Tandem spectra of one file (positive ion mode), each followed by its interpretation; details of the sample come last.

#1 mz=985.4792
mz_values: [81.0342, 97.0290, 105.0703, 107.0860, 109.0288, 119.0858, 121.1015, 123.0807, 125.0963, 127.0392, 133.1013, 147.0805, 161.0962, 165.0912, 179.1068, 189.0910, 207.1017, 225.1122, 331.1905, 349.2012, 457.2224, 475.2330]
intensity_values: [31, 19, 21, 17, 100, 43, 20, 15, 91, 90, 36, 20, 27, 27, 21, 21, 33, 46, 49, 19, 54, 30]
label: ["C5H5O+", "C5H5O2+", "C8H9+", "C8H11+", "C6H5O2+", "C9H11+", "C9H13+", "C8H11O+", "C8H13O+", "C6H7O3+", "C10H13+", "C10H11O+", "C11H13O+", "C10H13O2+", "C11H15O2+", "C12H13O2+", "C12H15O3+", "C12H17O4+", "C20H27O4+", "C20H29O5+", "C26H33O7+", "C26H35O8+"]
Result: Ion formula probably C52H73O18+. (p = 0.59). Collision energy 27.5.

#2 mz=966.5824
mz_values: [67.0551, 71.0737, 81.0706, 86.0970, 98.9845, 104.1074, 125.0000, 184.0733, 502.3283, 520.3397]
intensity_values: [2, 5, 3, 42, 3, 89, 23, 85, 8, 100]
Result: Low-mass fragments fit 104.1074 C5H14NO+, 86.0970 C5H12N+. Commonly read as 104.1074 (choline), though other structures fit. Formula: undetermined. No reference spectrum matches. Collision energy 27.5.

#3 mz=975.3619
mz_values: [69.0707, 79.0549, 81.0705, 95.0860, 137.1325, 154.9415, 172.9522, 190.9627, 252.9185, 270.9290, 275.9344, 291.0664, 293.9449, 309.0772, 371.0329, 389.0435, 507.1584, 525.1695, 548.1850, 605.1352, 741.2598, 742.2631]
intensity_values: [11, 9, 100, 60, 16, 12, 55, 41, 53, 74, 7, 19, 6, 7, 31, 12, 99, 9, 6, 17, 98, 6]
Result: Low-mass fragments fit 137.1325 C10H17+, 95.0860 C7H11+, 81.0705 C6H9+, 79.0549 C6H7+. Formula: undetermined. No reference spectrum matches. Collision energy 27.5.

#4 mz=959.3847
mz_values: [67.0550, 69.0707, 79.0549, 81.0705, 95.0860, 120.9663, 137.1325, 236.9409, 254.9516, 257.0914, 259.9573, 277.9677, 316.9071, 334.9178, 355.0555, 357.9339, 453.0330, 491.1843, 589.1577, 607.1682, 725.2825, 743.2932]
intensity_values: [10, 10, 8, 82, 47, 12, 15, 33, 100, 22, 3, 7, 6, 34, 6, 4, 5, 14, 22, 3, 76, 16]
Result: Low-mass fragments fit 137.1325 C10H17+, 95.0860 C7H11+, 81.0705 C6H9+, 79.0549 C6H7+. Formula: undetermined. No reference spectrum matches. Collision energy 27.5.

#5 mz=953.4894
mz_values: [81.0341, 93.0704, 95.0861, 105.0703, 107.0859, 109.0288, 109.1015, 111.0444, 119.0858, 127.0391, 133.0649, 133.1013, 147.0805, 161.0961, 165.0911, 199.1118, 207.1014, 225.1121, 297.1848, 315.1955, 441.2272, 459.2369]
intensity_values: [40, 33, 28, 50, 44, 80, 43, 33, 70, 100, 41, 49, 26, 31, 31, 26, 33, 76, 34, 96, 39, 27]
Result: Low-mass fragments fit 133.1013 C10H13+, 127.0391 C6H7O3+, 119.0858 C9H11+, 111.0444 C6H7O2+, 109.1015 C8H13+, 109.0288 C6H5O2+, 107.0859 C8H11+, 105.0703 C8H9+, 95.0861 C7H11+, 93.0704 C7H9+, 81.0341 C5H5O+. Formula: undetermined. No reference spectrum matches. Collision energy 27.5.

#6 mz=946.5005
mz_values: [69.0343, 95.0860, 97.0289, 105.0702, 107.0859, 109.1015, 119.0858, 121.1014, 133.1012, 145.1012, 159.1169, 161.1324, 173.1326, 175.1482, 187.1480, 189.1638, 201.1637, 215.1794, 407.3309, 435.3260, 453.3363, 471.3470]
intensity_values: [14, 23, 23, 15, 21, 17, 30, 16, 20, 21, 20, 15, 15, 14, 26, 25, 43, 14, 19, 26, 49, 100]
label: ["C4H5O+", "C7H11+", "C5H5O2+", "C8H9+", "C8H11+", "C8H13+", "C9H11+", "C9H13+", "C10H13+", "C11H13+", "C12H15+", "C12H17+", "C13H17+", "C13H19+", "C14H19+", "C14H21+", "C15H21+", "C16H23+", "C29H43O+", "C30H43O2+", "C30H45O3+", "C30H47O4+"]
Result: Tentatively CC1(C)CCC2(C(=O)OC3OCC(O)C(O)C3O)CCC3(C)C(=CCC4C5(C)CC(O)C(OC6OC(C(=O)O)C(OC7OCC(O)C(O)C7O)C(O)C6O)C(C)(CO)C5CCC43C)C2C1 or a related isomer (C46H72O19, [M+NH4]+). (p = 0.51). Collision energy 27.5.

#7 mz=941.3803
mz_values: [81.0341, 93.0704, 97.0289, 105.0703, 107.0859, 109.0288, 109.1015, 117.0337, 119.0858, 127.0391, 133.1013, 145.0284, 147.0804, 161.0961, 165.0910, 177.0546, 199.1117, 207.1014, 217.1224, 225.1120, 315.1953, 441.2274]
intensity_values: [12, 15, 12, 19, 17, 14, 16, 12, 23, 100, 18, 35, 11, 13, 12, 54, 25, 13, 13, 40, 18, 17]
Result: Low-mass fragments fit 133.1013 C10H13+, 127.0391 C6H7O3+, 119.0858 C9H11+, 109.1015 C8H13+, 109.0288 C6H5O2+, 107.0859 C8H11+, 105.0703 C8H9+, 97.0289 C5H5O2+, 93.0704 C7H9+, 81.0341 C5H5O+. Formula: undetermined. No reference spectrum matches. Collision energy 27.5.

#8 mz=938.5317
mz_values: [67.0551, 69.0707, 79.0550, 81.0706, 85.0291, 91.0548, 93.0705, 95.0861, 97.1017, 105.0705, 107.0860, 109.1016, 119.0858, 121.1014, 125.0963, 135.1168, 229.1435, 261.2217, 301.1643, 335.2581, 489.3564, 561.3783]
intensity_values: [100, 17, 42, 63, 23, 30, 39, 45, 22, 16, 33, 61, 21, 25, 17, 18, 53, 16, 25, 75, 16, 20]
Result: Low-mass fragments fit 135.1168 C10H15+, 125.0963 C8H13O+, 121.1014 C9H13+, 119.0858 C9H11+, 109.1016 C8H13+, 107.0860 C8H11+, 105.0705 C8H9+, 97.1017 C7H13+, 95.0861 C7H11+, 93.0705 C7H9+, 91.0548 C7H7+, 85.0291 C4H5O2+, 81.0706 C6H9+, 79.0550 C6H7+, 69.0707 C5H9+. Commonly read as 91.0548 (benzyl or tropylium), though other structures fit. Formula: undetermined. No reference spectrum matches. Collision energy 27.5.

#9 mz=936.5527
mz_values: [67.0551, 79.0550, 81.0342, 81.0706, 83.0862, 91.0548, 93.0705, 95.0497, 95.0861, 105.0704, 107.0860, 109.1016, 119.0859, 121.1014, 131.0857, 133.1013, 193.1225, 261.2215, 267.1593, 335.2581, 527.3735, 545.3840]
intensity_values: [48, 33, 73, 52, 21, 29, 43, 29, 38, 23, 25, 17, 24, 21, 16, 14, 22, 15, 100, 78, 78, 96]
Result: Low-mass fragments fit 133.1013 C10H13+, 131.0857 C10H11+, 121.1014 C9H13+, 119.0859 C9H11+, 109.1016 C8H13+, 107.0860 C8H11+, 105.0704 C8H9+, 95.0861 C7H11+, 95.0497 C6H7O+, 93.0705 C7H9+, 91.0548 C7H7+, 83.0862 C6H11+, 81.0706 C6H9+, 81.0342 C5H5O+, 79.0550 C6H7+. Commonly read as 91.0548 (benzyl or tropylium), though other structures fit. Formula: undetermined. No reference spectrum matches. Collision energy 27.5.

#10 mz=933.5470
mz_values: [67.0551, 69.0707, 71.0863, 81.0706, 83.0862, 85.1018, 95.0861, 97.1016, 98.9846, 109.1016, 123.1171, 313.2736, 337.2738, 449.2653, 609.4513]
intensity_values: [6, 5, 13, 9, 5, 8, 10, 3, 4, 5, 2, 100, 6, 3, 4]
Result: Low-mass fragments fit 95.0861 C7H11+, 85.1018 C6H13+, 81.0706 C6H9+, 71.0863 C5H11+. Formula: undetermined. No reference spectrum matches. Collision energy 27.5.

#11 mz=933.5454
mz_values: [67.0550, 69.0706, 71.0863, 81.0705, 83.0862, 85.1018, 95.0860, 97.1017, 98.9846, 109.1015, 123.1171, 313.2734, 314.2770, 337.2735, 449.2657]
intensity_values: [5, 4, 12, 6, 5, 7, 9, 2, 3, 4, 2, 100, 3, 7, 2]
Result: Low-mass fragments fit 95.0860 C7H11+, 85.1018 C6H13+, 81.0705 C6H9+, 71.0863 C5H11+. Formula: undetermined. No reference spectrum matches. Collision energy 27.5.

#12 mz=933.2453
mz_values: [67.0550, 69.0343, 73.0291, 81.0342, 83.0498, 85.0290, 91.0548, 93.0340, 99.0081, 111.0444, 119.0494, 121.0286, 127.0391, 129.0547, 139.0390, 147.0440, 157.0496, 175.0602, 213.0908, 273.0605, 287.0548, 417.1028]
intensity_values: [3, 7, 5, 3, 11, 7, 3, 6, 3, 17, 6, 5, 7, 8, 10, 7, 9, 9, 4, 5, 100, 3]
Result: Low-mass fragments fit 139.0390 C7H7O3+, 129.0547 C6H9O3+, 127.0391 C6H7O3+, 111.0444 C6H7O2+, 93.0340 C6H5O+, 85.0290 C4H5O2+, 83.0498 C5H7O+, 73.0291 C3H5O2+, 69.0343 C4H5O+. Formula: undetermined. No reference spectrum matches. Collision energy 27.5.

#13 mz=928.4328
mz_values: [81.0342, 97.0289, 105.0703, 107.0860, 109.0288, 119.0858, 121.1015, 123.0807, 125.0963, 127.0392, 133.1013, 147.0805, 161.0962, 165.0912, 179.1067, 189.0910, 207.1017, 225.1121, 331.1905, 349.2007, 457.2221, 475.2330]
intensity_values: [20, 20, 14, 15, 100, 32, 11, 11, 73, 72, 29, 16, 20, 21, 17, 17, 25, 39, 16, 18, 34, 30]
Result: Low-mass fragments fit 133.1013 C10H13+, 127.0392 C6H7O3+, 125.0963 C8H13O+, 123.0807 C8H11O+, 121.1015 C9H13+, 119.0858 C9H11+, 109.0288 C6H5O2+, 107.0860 C8H11+, 105.0703 C8H9+, 97.0289 C5H5O2+, 81.0342 C5H5O+. Formula: undetermined. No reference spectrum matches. Collision energy 27.5.

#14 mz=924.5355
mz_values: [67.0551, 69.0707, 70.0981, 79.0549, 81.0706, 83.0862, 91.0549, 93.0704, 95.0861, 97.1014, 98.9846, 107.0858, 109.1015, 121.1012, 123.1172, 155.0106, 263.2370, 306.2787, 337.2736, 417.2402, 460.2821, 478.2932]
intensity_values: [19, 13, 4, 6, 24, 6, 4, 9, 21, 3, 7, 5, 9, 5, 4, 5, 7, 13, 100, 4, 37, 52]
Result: Low-mass fragments fit 109.1015 C8H13+, 107.0858 C8H11+, 95.0861 C7H11+, 93.0704 C7H9+, 83.0862 C6H11+, 81.0706 C6H9+, 79.0549 C6H7+. Formula: undetermined. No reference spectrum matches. Collision energy 27.5.

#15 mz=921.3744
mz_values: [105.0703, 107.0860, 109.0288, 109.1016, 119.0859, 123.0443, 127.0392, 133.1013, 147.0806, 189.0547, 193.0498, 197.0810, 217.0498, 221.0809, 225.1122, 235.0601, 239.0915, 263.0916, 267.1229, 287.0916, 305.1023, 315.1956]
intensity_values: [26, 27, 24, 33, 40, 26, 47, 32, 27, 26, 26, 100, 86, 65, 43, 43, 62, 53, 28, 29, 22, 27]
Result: Low-mass fragments fit 133.1013 C10H13+, 127.0392 C6H7O3+, 123.0443 C7H7O2+, 119.0859 C9H11+, 109.1016 C8H13+, 109.0288 C6H5O2+, 107.0860 C8H11+, 105.0703 C8H9+. Formula: undetermined. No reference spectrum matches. Collision energy 27.5.

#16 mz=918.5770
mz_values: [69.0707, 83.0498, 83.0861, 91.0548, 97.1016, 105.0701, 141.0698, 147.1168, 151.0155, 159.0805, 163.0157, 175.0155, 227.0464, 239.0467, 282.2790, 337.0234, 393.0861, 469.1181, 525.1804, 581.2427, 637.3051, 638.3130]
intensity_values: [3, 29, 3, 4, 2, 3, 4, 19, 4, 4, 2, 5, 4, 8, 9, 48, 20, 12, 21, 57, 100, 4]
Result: Low-mass fragments fit 147.1168 C11H15+, 83.0498 C5H7O+. Formula: undetermined. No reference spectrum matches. Collision energy 27.5.

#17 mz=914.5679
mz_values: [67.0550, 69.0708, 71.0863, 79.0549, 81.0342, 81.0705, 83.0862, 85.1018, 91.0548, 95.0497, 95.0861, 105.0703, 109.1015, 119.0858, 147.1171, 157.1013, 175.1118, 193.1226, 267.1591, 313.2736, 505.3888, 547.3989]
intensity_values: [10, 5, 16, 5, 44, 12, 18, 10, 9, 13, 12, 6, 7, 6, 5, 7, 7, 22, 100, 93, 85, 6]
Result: Low-mass fragments fit 157.1013 C12H13+, 119.0858 C9H11+, 109.1015 C8H13+, 105.0703 C8H9+, 95.0861 C7H11+, 95.0497 C6H7O+, 91.0548 C7H7+, 85.1018 C6H13+, 83.0862 C6H11+, 81.0705 C6H9+, 81.0342 C5H5O+, 79.0549 C6H7+, 71.0863 C5H11+. Formula: undetermined. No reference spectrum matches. Collision energy 27.5.

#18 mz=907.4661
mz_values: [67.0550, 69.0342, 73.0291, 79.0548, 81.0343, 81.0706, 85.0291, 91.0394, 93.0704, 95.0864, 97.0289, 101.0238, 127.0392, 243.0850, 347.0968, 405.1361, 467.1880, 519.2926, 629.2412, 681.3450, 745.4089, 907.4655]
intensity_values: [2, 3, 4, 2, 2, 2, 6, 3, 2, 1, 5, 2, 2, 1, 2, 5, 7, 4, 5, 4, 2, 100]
label: ["C5H7+", "C4H5O+", "C3H5O2+", "C6H7+", "C5H5O+", "C6H9+", "C4H5O2+", "C3H7O3+", "C7H9+", "C7H11+", "C5H5O2+", "C4H5O3+", "C6H7O3+", "C9H16NaO6+", null, null, "C30H27O5+", "C27H44NaO8+", "C27H42NaO15+", "C33H54NaO13+", null, "C45H72NaO17+ precursor"]
Result: Ion C45H72NaO17+, likely [M+Na]+ of C45H72O17; structure open. (p = 0.85). Collision energy 27.5.

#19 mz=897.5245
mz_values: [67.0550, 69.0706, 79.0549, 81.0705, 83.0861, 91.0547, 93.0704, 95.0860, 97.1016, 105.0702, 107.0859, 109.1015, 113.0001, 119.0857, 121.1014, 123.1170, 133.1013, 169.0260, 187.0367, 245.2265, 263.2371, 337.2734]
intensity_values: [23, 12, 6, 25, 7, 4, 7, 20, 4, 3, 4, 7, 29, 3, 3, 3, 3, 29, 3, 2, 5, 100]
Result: Low-mass fragments fit 109.1015 C8H13+, 95.0860 C7H11+, 93.0704 C7H9+, 83.0861 C6H11+, 81.0705 C6H9+, 79.0549 C6H7+, 69.0706 C5H9+, 67.0550 C5H7+. Formula: undetermined. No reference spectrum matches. Collision energy 27.5.

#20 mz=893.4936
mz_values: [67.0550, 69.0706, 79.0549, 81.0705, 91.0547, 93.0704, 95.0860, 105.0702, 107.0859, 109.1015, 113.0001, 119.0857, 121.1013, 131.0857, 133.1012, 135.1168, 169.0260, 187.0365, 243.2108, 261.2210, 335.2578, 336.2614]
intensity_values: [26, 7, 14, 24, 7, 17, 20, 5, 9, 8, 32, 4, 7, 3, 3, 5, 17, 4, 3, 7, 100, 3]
label: ["C5H7+", "C5H9+", "C6H7+", "C6H9+", "C7H7+", "C7H9+", "C7H11+", "C8H9+", "C8H11+", "C8H13+", "CH6O4P+", "C9H11+", "C9H13+", null, null, "C10H15+", "C4H10O5P+", "C4H12O6P+", null, "C18H29O+", "C21H35O3+", null]
Result: Ion formula probably C44H79O14P2+. (p = 0.71). Collision energy 27.5.
Ranked candidates for C22H39O7P [2M+H]+: CCC=CCC=CCC=CCCCCCCCC(=O)OCC(O)COP(=O)(O)OC (in silico) (10%) | CCC=CCC=CCC=CCCCCCCCC(=O)OC(CO)COP(=O)(O)OC (in silico) (5%) | other (85%)

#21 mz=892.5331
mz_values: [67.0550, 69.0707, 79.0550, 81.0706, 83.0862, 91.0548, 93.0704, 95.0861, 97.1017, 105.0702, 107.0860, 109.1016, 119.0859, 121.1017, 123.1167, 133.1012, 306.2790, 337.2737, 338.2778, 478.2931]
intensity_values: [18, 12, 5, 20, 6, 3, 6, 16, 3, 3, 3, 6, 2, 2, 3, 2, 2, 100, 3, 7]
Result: Low-mass fragments fit 109.1016 C8H13+, 95.0861 C7H11+, 93.0704 C7H9+, 83.0862 C6H11+, 81.0706 C6H9+. Formula: undetermined. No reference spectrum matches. Collision energy 27.5.

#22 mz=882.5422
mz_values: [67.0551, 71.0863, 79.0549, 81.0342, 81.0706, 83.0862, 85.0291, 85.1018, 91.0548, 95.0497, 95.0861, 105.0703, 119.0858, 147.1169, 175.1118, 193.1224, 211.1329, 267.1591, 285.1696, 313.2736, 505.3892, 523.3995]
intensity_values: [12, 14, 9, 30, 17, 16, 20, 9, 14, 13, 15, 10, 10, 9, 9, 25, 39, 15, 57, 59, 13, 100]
label: ["C5H7+", "C5H11+", "C6H7+", "C5H5O+", "C6H9+", "C6H11+", "C4H5O2+", "C6H13+", "C7H7+", "C6H7O+", "C7H11+", "C8H9+", "C9H11+", "C11H15+", "C12H15O+", "C12H17O2+", "C12H19O3+", "C15H23O4+", "C15H25O5+", "C19H37O3+", "C31H53O5+", "C31H55O6+"]
Result: Ion C43H80NO17+, likely [M+NH4]+ of C43H76O17; structure open. (p = 0.81). Collision energy 27.5.

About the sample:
Study organism: Solidago canadensis
Mass spectrometer: Q Exactive
Project: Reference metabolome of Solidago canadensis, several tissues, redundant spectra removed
